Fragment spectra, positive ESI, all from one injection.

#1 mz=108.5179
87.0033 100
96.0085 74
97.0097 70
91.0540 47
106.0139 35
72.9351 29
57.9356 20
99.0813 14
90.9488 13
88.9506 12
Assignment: Unassigned. RT = 9.9 min

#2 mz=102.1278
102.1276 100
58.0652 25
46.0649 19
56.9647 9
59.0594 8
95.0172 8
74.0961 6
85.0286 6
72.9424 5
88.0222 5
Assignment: [M+H]+ of C6H15N; best candidate, uncertain: Triethylamine, CCN(CC)CC. Class: Organonitrogen compounds. RT = 9.9 min.
Peak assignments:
- m/z 46.0649 C2H8N+ (loss of C4H8)
- m/z 58.0652 C3H8N+ (loss of C3H8)
- m/z 74.0961 C4H12N+ (loss of C2H4)
- m/z 102.1276 C6H16N+ precursor
Candidates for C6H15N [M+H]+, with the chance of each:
- 63% Triethylamine, CCN(CC)CC
- 37% none of these

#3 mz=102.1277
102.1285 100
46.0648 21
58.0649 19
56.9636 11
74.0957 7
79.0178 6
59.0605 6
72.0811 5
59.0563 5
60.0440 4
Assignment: [M+H]+ of C6H15N; best candidate, uncertain: Triethylamine, CCN(CC)CC. Class: Organonitrogen compounds. RT = 9.9 min.
Peak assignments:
- m/z 46.0648 C2H8N+ (loss of C4H8)
- m/z 58.0649 C3H8N+ (loss of C3H8)
- m/z 72.0811 C4H10N+ (loss of C2H6)
- m/z 74.0957 C4H12N+ (loss of C2H4)
- m/z 102.1285 C6H16N+ precursor
Candidates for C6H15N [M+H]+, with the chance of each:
- 62% Triethylamine, CCN(CC)CC
- 38% none of these

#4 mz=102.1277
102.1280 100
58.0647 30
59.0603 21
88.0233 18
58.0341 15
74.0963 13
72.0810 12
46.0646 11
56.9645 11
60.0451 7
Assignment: [M+H]+ of C6H15N; best candidate, uncertain: Triethylamine, CCN(CC)CC. RT = 10.0 min

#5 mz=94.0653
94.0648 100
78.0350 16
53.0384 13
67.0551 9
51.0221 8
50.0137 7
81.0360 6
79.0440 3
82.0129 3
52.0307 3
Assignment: The ion is C6H8N+. This scan alone may not settle the call. RT = 10.0 min

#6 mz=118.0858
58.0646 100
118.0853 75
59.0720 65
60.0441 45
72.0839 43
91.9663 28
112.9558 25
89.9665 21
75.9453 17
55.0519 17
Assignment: The ion is C5H12NO2+. RT = 10.0 min

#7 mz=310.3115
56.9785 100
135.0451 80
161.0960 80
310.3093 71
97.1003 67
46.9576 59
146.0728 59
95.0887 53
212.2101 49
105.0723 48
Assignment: Low-mass fragments fit 97.1003 C7H13+. RT = 10.1 min

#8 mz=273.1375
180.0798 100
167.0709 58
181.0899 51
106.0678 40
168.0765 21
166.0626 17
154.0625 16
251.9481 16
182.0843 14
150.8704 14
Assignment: Ion formula probably C19H17N2+. Some main peaks are unassigned, so the spectrum may be mixed. RT = 10.1 min

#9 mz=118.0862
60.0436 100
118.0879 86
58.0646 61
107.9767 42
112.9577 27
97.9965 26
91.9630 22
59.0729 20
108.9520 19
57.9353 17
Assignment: Mass differences fit C2H4O2 to 58.0646. Low-mass fragments fit 60.0436 C2H6NO+, 58.0646 C3H8N+. RT = 10.1 min

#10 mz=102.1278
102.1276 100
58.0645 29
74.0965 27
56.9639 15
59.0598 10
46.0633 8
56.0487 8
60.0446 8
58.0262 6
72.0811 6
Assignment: [M+H]+ of C6H15N; best candidate, uncertain: Triethylamine, CCN(CC)CC. Class: Organonitrogen compounds. RT = 10.1 min.
Peak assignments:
- m/z 58.0645 C3H8N+ (loss of C3H8)
- m/z 72.0811 C4H10N+ (loss of C2H6)
- m/z 74.0965 C4H12N+ (loss of C2H4)
- m/z 102.1276 C6H16N+ precursor
Candidates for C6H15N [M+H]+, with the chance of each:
- 62% Triethylamine, CCN(CC)CC
- 38% none of these

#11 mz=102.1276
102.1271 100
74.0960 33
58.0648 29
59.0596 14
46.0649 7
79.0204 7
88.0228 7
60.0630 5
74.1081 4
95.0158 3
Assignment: [M+H]+ of C6H15N; best candidate, uncertain: Triethylamine, CCN(CC)CC. Class: Organonitrogen compounds. This scan alone may not settle the call. RT = 10.2 min.
Peak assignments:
- m/z 46.0649 C2H8N+ (loss of C4H8)
- m/z 58.0648 C3H8N+ (loss of C3H8)
- m/z 74.0960 C4H12N+ (loss of C2H4)
- m/z 102.1271 C6H16N+ precursor
Candidates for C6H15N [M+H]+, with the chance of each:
- 61% Triethylamine, CCN(CC)CC
- 39% none of these

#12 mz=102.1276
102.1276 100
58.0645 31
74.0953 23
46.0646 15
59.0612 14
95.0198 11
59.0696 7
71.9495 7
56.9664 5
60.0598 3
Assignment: The ion is C6H16N+. This scan alone may not settle the call. RT = 10.2 min

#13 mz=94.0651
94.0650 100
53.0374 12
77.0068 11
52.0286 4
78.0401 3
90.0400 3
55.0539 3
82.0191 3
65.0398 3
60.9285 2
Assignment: The ion is C6H8N+. RT = 10.2 min

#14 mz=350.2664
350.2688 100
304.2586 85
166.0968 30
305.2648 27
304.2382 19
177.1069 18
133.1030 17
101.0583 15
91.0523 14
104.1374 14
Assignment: Ion formula probably C21H36NO3+. This scan alone may not settle the call. RT = 10.2 min

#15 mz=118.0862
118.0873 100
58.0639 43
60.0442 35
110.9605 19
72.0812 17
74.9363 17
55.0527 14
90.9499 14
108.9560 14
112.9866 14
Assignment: The ion is C5H12NO2+. RT = 10.2 min

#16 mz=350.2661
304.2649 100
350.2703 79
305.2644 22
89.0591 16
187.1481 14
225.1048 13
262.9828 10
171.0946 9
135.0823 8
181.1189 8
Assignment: The ion is C21H36NO3+. This scan alone may not settle the call. RT = 10.2 min.
Peak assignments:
- m/z 187.1481 C14H19+ (loss of C7H17NO3)
- m/z 304.2649 C20H34NO+ (loss of CH2O2)
- m/z 350.2703 C21H36NO3+ precursor

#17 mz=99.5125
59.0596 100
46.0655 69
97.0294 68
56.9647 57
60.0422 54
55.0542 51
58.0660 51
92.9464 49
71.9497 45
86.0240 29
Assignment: No confident match or formula. RT = 10.2 min

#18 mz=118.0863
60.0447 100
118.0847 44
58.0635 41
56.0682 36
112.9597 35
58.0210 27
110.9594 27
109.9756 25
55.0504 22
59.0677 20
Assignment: The ion is C5H12NO2+. Some main peaks are unassigned, so the spectrum may be mixed. RT = 10.2 min

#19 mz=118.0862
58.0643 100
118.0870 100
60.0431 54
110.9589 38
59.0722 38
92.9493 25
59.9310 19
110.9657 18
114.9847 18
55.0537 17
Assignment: The ion is C5H12NO2+. RT = 10.2 min

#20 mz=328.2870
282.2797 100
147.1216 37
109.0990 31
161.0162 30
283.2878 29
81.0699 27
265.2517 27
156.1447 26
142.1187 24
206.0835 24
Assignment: Low-mass fragments fit 81.0699 C6H9+. RT = 10.2 min

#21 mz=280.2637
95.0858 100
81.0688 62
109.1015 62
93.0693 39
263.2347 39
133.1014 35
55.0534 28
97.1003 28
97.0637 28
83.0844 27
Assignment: A weak lead: FA 18:2 amide, C18H33NO, [M+H]+. RT = 10.3 min.
Peak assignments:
- m/z 55.0534 C4H7+
- m/z 93.0693 C7H9+ (loss of C11H25NO)
- m/z 95.0858 C7H11+ (loss of C11H23NO)
- m/z 97.1003 C7H13+ (loss of C11H21NO)
- m/z 109.1015 C8H13+ (loss of C10H21NO)
- m/z 133.1014 C10H13+ (loss of C8H21NO)

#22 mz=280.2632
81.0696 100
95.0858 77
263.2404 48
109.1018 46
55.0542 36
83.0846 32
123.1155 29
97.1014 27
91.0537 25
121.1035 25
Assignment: A weak lead: FA 18:2 amide, C18H33NO, [M+H]+. RT = 10.3 min.
Peak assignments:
- m/z 55.0542 C4H7+
- m/z 81.0696 C6H9+ (loss of C12H25NO)
- m/z 83.0846 C6H11+ (loss of C12H23NO)
- m/z 91.0537 C7H7+ (loss of C11H27NO)
- m/z 95.0858 C7H11+ (loss of C11H23NO)
- m/z 97.1014 C7H13+ (loss of C11H21NO)
- m/z 109.1018 C8H13+ (loss of C10H21NO)

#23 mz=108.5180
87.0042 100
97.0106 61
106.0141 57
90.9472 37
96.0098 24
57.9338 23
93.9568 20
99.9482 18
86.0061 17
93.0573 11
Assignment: Not annotated. RT = 10.3 min

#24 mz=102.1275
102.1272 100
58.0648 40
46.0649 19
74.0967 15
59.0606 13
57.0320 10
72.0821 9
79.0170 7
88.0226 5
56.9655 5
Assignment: [M+H]+ of C6H15N; best candidate, uncertain: Triethylamine, CCN(CC)CC. Class: Organonitrogen compounds. RT = 10.3 min.
Peak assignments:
- m/z 46.0649 C2H8N+ (loss of C4H8)
- m/z 58.0648 C3H8N+ (loss of C3H8)
- m/z 74.0967 C4H12N+ (loss of C2H4)
- m/z 102.1272 C6H16N+ precursor
Candidates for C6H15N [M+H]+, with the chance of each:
- 65% Triethylamine, CCN(CC)CC
- 35% none of these

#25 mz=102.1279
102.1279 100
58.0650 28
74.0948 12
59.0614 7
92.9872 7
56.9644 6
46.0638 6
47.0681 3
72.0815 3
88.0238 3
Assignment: The ion is C6H16N+. This scan alone may not settle the call. RT = 10.3 min

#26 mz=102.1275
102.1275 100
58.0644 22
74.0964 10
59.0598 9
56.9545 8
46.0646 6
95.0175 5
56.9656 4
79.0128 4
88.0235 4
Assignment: The ion is C6H16N+. This scan alone may not settle the call. RT = 10.4 min

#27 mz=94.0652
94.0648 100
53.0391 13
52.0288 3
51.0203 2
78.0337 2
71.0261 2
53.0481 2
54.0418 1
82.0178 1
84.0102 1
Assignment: The ion is C6H8N+. This scan alone may not settle the call. RT = 10.4 min.
Peak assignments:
- m/z 53.0391 C4H5+ (loss of C2H3N)
- m/z 78.0337 C5H4N+ (loss of CH4)
- m/z 94.0648 C6H8N+ precursor
Candidates, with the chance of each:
- 47% N-Methylpyridinium, C[n+]1ccccc1 as [M]+
- 17% 2-Methylpyridine, Cc1ccccn1 as [M+H]+
- 5% 4-Methylpyridine, Cc1ccncc1 as [M+H]+
- 4% 3-Methylpyridine, Cc1cccnc1 as [M+H]+
- 27% none of these

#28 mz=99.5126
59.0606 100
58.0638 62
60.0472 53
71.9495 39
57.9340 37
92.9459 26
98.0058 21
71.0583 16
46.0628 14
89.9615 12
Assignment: No confident match or formula. RT = 10.4 min

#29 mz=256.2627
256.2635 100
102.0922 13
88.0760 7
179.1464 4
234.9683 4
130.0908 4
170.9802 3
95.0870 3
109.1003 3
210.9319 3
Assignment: Likely formula C16H33NO ([M+H]+, ion C16H34NO+). RT = 10.4 min

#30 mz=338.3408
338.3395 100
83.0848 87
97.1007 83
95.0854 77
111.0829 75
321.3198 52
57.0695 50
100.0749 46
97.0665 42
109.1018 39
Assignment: Likely formula C22H43NO ([M+H]+, ion C22H44NO+). Class: Fatty Acyls. RT = 10.4 min.
Peak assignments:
- m/z 57.0695 C4H9+
- m/z 83.0848 C6H11+
- m/z 95.0854 C7H11+
- m/z 97.1007 C7H13+
- m/z 100.0749 C5H10NO+
- m/z 109.1018 C8H13+
- m/z 338.3395 C22H44NO+ precursor

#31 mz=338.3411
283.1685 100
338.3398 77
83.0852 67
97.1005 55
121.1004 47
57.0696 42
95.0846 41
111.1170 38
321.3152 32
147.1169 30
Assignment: The ion is C22H44NO+. Class: Fatty Acyls. RT = 10.5 min.
Peak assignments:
- m/z 57.0696 C4H9+
- m/z 83.0852 C6H11+
- m/z 95.0846 C7H11+
- m/z 97.1005 C7H13+
- m/z 111.1170 C8H15+
- m/z 121.1004 C9H13+
- m/z 147.1169 C11H15+ (loss of C11H29NO)
- m/z 321.3152 C22H41O+ (loss of NH3)
- m/z 338.3398 C22H44NO+ precursor

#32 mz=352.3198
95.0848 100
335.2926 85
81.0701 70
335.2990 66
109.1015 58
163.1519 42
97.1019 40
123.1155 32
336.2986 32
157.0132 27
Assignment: Ion formula probably C22H42NO2+. RT = 10.5 min

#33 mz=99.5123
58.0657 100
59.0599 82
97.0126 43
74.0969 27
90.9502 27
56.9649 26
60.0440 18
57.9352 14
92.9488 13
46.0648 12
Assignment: No annotation. RT = 10.5 min

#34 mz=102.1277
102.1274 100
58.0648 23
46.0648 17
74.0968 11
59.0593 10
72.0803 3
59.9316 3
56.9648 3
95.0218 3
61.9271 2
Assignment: [M+H]+ of C6H15N; best candidate, uncertain: Triethylamine, CCN(CC)CC. Class: Organonitrogen compounds. This scan alone may not settle the call. RT = 10.5 min.
Peak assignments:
- m/z 46.0648 C2H8N+ (loss of C4H8)
- m/z 58.0648 C3H8N+ (loss of C3H8)
- m/z 72.0803 C4H10N+ (loss of C2H6)
- m/z 74.0968 C4H12N+ (loss of C2H4)
- m/z 102.1274 C6H16N+ precursor
Candidates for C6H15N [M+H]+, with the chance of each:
- 61% Triethylamine, CCN(CC)CC
- 39% none of these

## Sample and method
Species: Dictyotales
Instrument: UHPLC-ESI-MS qTof
Preparation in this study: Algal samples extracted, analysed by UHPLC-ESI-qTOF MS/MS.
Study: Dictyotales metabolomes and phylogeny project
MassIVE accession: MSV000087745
